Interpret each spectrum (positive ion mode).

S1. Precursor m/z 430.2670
strong (>30%): 86.0965 [C5H12N+] 72.0810 [C4H10N+]
medium (5-30%): 228.1345 [C10H18N3O3+] 117.1024 [C5H13N2O+] 70.0655 [C4H8N+] 211.1078 [C10H15N2O3+] 157.1336 [C8H17N2O+] 147.0760 [C5H11N2O3+] 185.1287 [C9H17N2O2+] 133.0613 [C4H9N2O3+] 242.1512 220.7621 241.1350 199.1811 [C11H23N2O+] 204.0974 [C7H14N3O4+] 116.0711 [C5H10NO2+] 215.1766 71.0686
-> Ion C19H36N5O6+, likely [M+H]+ of C19H35N5O6; structure open. This scan alone may not settle the call. Retention time: 2.0 min.
Possible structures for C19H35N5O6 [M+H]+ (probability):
CC(C)CC(N)C(=O)NC(CCC(N)=O)C(=O)NC(C)C(=O)NC(C(=O)O)C(C)C 17%
CCC(C)C(N)C(=O)NC(CCC(N)=O)C(=O)NC(C)C(=O)NC(C(=O)O)C(C)C (in silico) 10%
something else 73%

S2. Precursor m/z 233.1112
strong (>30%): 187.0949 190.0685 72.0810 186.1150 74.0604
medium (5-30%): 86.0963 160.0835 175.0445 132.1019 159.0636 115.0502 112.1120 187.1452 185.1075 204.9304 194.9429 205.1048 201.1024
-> Neutral losses: CH4S to 185.1075. By mass alone: 132.1019 C6H14NO2+, 115.0502 C4H7N2O2+, 86.0963 C5H12N+, 74.0604 C3H8NO+, 72.0810 C4H10N+. Often a marker: 86.0963 (leucine or isoleucine immonium); isomers are possible. Retention time: 1.3 min.

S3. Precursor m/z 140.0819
strong (>30%): 140.0818 [C6H10N3O+ precursor]
medium (5-30%): 70.0654 [C4H8N+] 112.0869 [C5H10N3+]
weak (<5%): 116.9657 94.0653 74.0967 71.0607 85.0759 95.0604 67.0546 80.9454
-> Ion C6H10N3O+, likely [M+H]+ of C6H9N3O; structure open. Retention time: 2.1 min.

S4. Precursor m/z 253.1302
strong (>30%): 110.0713 [C5H8N3+] 235.1190 [C11H15N4O2+]
medium (5-30%): 156.0770 [C6H10N3O2+] 70.0655 [C4H8N+] 253.1302 [C11H17N4O3+ precursor] 116.0706 [C5H10NO2+]
weak (<5%): 138.0664 [C6H8N3O+] 166.0609 84.0809 107.0492 58.0656 207.1243 83.0605
-> Tentatively Histidylproline, NC(Cc1c[nH]cn1)C(=O)N1CCCC1C(=O)O or a related isomer (C11H16N4O3, [M+H]+). Likely class: Carboxylic acids and derivatives. Retention time: 2.8 min.
Possible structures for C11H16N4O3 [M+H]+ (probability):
Histidylproline, NC(Cc1c[nH]cn1)C(=O)N1CCCC1C(=O)O 54%
Pro-His, O=C(O)C(Cc1cnc[nH]1)NC(=O)C1CCCN1 3%
something else 43%

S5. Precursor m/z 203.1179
strong (>30%): 160.0758 [C10H10NO+] 203.1181 [C12H15N2O+ precursor] 192.9863 70.0655 [C4H8N+]
medium (5-30%): 132.1019 86.0965 157.0761 [C10H9N2+] 164.9913 116.0710 72.0811 [C4H10N+] 100.0245 130.0862 136.9962 58.0657 [C3H8N+] 197.9917 132.0811 [C9H10N+] 155.0074 88.0868
-> Best ion formula, uncertain: C12H15N2O+. Retention time: 1.1 min.

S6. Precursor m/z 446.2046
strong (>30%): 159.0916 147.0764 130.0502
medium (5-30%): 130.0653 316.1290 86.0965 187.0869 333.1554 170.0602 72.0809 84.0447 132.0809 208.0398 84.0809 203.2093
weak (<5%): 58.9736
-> By mass alone: 159.0916 C10H11N2+, 147.0764 C5H11N2O3+, 132.0809 C9H10N+, 130.0653 C9H8N+, 130.0502 C5H8NO3+, 86.0965 C5H12N+, 84.0809 C5H10N+, 84.0447 C4H6NO+, 72.0809 C4H10N+. Often a marker: 159.0916 (tryptophan immonium), 130.0653 (indole methylene), 86.0965 (leucine or isoleucine immonium); isomers are possible. Retention time: 2.6 min.

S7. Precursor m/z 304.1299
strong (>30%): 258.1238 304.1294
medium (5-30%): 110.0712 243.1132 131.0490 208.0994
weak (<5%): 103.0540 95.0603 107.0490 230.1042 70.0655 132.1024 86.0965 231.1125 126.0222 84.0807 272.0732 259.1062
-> Neutral losses: CH2O2 to 258.1238. By mass alone: 110.0712 C5H8N3+. Tentative formulas, best first: C15H18N3O4+ (score 0.46, explains 80%). Retention time: 2.8 min.

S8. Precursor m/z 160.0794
strong (>30%): 160.0791 [C7H14NOS+ precursor] 112.0757 [C6H10NO+]
medium (5-30%): 69.0702 [C5H9+] 86.0965 [C5H12N+] 70.0655 [C4H8N+]
weak (<5%): 84.0810 [C5H10N+] 61.0110 142.0687
-> Ion C7H14NOS+, likely [M+H]+ of C7H13NOS; structure open. Retention time: 2.4 min.

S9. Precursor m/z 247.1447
strong (>30%): 247.1438 [C14H19N2O2+ precursor] 203.1178 [C12H15N2O+] 86.0965 [C5H12N+] 134.0813 120.0808 [C8H10N+] 160.0758 [C10H10NO+]
medium (5-30%): 201.1026 [C12H13N2O+] 72.0810 [C4H10N+] 201.9766 116.0704 [C5H10NO2+] 229.1327 [C14H17N2O+] 172.0755 [C11H10NO+] 158.0598 [C10H8NO+] 58.0656 [C3H8N+] 200.9727 132.1019 [C6H14NO2+] 124.0865 74.0602 [C3H8NO+]
-> Best ion formula, uncertain: C14H19N2O2+. This scan alone may not settle the call. Retention time: 1.0 min.

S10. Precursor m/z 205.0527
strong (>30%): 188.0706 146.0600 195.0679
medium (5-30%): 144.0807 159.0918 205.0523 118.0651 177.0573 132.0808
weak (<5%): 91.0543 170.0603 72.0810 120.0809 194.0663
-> Best ion formula, uncertain: C8H13O4S+. Another ion of the same compound would help confirm this. Much of the strong signal is not assigned to this ion. Retention time: 1.7 min.

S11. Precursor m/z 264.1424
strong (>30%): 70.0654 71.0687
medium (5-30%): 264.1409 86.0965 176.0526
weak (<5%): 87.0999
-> Tentatively Prolylyphenylalanine, O=C(O)C(Cc1ccccc1)NC(=O)C1CCCN1 or a related isomer (C14H18N2O3, [M+H]+). Likely class: Carboxylic acids and derivatives. The selected precursor is its M+1 isotope peak. Retention time: 1.3 min.

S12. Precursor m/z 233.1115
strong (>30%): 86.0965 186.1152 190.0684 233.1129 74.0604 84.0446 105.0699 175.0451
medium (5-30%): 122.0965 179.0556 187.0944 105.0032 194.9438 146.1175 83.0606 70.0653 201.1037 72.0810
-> By mass alone: 146.1175 C7H16NO2+, 122.0965 C8H12N+, 105.0699 C8H9+, 86.0965 C5H12N+, 84.0446 C4H6NO+, 83.0606 C4H7N2+, 74.0604 C3H8NO+, 72.0810 C4H10N+, 70.0653 C4H8N+. Often a marker: 86.0965 (leucine or isoleucine immonium), 84.0446 (glutamate or glutamine fragment); isomers are possible. Retention time: 1.7 min.

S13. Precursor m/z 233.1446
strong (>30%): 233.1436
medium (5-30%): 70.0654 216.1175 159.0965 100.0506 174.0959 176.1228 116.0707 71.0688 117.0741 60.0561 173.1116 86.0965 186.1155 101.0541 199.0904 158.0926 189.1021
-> The ion is C8H18N5O3+. The selected precursor is its M+1 isotope peak. Retention time: 2.9 min.

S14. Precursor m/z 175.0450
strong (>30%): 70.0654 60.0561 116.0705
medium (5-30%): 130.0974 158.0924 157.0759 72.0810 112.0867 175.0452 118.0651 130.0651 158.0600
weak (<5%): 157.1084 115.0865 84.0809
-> By mass alone: 130.0651 C9H8N+. Retention time: 1.3 min.

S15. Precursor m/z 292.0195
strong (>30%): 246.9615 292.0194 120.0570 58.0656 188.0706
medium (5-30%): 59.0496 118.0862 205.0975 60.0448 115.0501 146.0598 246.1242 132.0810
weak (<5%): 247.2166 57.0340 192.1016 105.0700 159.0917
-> Neutral losses: C2H7N to 246.9615. Tentative formulas, best first: C14H11ClNO2S+ (score 0.77, explains 70%); C7H12NNaO8P+ (score 0.09, explains 57%). If right, neutral C14H10ClNO2S, [M+H]+. If C14H11ClNO2S+: main product ions: 188.0706 C11H10NO2+, 146.0598 C9H8NO+, 60.0448 C2H6NO+. Retention time: 2.3 min.

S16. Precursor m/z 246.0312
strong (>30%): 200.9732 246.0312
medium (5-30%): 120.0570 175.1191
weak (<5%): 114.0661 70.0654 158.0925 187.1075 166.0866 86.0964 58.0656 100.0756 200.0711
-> Neutral losses: C2H7N to 200.9732. Tentative formulas, best first: C13H9ClNO2+ (score 0.33, explains 43%). Retention time: 1.1 min.

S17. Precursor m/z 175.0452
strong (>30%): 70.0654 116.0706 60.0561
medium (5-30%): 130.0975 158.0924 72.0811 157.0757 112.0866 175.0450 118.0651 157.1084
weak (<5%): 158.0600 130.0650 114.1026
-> Not annotated. Retention time: 1.7 min.

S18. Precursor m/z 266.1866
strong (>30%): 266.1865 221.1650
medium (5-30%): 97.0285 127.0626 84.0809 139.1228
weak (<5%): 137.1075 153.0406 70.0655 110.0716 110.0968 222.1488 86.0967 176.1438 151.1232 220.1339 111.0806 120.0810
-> Neutral losses: CH3NO to 221.1650. Tentative formulas, best first: C14H24N3O2+ (score 0.89, explains 85%). If right, neutral C14H23N3O2, [M+H]+. If C14H24N3O2+: assigned ions: 222.1488 C13H20NO2+, 221.1650 C13H21N2O+, 220.1339 C13H18NO2+, 176.1438 C12H18N+, 151.1232 C9H15N2+, 139.1228 C8H15N2+, 137.1075 C8H13N2+, 120.0810 C8H10N+, 111.0806 C7H11O+, 110.0968 C7H12N+, 110.0716 C5H8N3+, 97.0285 C5H5O2+, 86.0967 C5H12N+, 84.0809 C5H10N+, 70.0655 C4H8N+. Retention time: 2.9 min.

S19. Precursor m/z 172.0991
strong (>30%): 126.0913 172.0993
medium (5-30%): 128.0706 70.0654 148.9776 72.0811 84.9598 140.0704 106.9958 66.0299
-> By mass alone: 72.0811 C4H10N+. Retention time: 1.4 min.

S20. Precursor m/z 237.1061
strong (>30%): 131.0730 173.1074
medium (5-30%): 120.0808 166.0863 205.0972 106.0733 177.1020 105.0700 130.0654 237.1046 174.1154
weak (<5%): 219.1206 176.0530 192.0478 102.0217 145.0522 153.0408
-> Best ion formula, uncertain: C11H14N3O3+. The selected precursor is its M+1 isotope peak. Retention time: 1.2 min.

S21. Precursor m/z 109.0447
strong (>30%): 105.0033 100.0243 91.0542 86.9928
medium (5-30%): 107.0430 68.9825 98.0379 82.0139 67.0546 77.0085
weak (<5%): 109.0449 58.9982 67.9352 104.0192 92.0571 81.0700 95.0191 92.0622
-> Unknown. Retention time: 1.7 min.

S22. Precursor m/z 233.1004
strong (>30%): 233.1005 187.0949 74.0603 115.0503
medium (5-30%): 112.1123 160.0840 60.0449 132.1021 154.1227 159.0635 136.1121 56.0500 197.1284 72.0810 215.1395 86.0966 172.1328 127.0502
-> Best ion formula, uncertain: C13H14NO3+. The selected precursor is its M+1 isotope peak. Retention time: 1.1 min.

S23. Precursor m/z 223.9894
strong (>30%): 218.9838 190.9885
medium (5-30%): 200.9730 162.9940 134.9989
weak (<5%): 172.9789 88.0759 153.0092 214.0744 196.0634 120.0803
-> Likely metal adduct ion. Retention time: 1.6 min.

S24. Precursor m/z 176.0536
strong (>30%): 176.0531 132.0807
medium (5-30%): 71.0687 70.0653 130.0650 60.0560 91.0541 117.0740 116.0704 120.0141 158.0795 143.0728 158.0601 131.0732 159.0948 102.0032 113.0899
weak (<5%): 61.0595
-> By mass alone: 130.0650 C9H8N+, 116.0704 C5H10NO2+, 91.0541 C7H7+, 70.0653 C4H8N+. Often a marker: 130.0650 (indole methylene), 91.0541 (benzyl or tropylium), 70.0653 (proline immonium); isomers are possible. Retention time: 1.6 min.

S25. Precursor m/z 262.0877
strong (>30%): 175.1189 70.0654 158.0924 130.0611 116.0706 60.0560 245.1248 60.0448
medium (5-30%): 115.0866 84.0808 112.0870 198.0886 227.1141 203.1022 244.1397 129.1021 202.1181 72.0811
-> By mass alone: 84.0808 C5H10N+, 72.0811 C4H10N+, 70.0654 C4H8N+, 60.0448 C2H6NO+. Often a marker: 84.0808 (lysine or pipecolate immonium), 70.0654 (proline immonium); isomers are possible. Retention time: 2.9 min.

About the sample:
Source given for the study: environmental samples
Instrument: Q Exactive
This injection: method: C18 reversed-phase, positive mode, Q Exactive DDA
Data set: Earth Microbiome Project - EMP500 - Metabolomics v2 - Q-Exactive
